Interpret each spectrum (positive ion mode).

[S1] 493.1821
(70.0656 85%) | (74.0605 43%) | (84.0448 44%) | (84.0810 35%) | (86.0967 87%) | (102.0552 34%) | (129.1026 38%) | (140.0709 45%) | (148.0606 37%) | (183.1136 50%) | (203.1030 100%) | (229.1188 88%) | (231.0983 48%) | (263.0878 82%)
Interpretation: Low-mass fragments fit 148.0606 C5H10NO4+, 140.0709 C7H10NO2+, 129.1026 C6H13N2O+, 102.0552 C4H8NO2+, 86.0967 C5H12N+, 84.0810 C5H10N+, 84.0448 C4H6NO+, 74.0605 C3H8NO+, 70.0656 C4H8N+. Ranked ion formulas (unconfirmed): C23H29N2O10+ (score 0.14, explains 93%). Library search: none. tR 0.8 min.

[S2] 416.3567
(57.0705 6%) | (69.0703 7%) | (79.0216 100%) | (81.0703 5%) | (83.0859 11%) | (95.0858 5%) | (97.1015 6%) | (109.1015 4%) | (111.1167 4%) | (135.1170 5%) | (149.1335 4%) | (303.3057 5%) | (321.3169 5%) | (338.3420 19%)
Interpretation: Low-mass fragments fit 97.1015 C7H13+, 95.0858 C7H11+, 83.0859 C6H11+, 81.0703 C6H9+, 69.0703 C5H9+, 57.0705 C4H9+. Ranked ion formulas (unconfirmed): C24H50NO2S+ (score 0.19, explains 96%). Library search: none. tR 12.7 min.

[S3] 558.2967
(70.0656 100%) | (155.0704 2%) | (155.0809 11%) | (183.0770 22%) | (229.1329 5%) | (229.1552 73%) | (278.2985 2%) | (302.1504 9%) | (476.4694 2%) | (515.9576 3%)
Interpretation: Low-mass fragments fit 70.0656 C4H8N+. No formula scored well. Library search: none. tR 6.8 min.

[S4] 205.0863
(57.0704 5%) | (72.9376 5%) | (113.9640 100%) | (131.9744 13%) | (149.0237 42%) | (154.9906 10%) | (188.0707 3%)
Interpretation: Composition C12H13O3+; not identified further. Much of the strong signal is not assigned to this ion. tR 11.3 min.

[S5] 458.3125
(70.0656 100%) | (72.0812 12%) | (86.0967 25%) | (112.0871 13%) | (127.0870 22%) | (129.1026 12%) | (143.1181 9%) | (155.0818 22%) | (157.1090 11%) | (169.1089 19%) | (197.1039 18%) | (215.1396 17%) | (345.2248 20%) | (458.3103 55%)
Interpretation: Ion formula probably C24H44NO7+. The call may need more than this one scan. tR 1.7 min.

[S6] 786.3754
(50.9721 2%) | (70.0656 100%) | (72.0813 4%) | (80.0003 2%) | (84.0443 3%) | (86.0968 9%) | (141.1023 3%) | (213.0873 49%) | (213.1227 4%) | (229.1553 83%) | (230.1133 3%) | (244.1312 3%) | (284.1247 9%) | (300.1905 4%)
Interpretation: Low-mass fragments fit 86.0968 C5H12N+, 70.0656 C4H8N+. No formula scored well. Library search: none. tR 5.9 min.

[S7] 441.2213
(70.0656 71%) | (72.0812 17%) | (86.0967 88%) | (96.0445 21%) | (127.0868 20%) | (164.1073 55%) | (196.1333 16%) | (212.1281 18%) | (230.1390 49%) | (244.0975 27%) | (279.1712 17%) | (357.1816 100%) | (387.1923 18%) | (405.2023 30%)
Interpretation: Low-mass fragments fit 164.1073 C10H14NO+, 127.0868 C6H11N2O+, 96.0445 C5H6NO+, 86.0967 C5H12N+, 72.0812 C4H10N+, 70.0656 C4H8N+. No formula scored well. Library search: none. tR 3.2 min.

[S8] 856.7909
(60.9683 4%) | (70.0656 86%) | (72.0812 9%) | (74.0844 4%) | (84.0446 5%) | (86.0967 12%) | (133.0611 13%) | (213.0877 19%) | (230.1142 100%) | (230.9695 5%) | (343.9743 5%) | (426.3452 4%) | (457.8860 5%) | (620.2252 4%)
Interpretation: Low-mass fragments fit 86.0967 C5H12N+, 72.0812 C4H10N+, 70.0656 C4H8N+. No formula scored well. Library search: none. tR 6.9 min.

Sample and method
Source: Bacteroides thetaiotaomicron
Mass spectrometer: Q Exactive
Preparation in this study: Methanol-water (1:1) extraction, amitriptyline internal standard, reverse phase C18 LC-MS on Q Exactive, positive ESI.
Sample metadata: method: C18 reverse phase, positive ESI, Q Exactive; medium: diluted BHI; setting: anaerobic; strain: VPI-5482; time: 24 h; dose: 10 uL; treatment: IQ; material: culture supernatant; extract: methanol-water (1:1)
Dataset: Bacteroides thetaiotaomicron
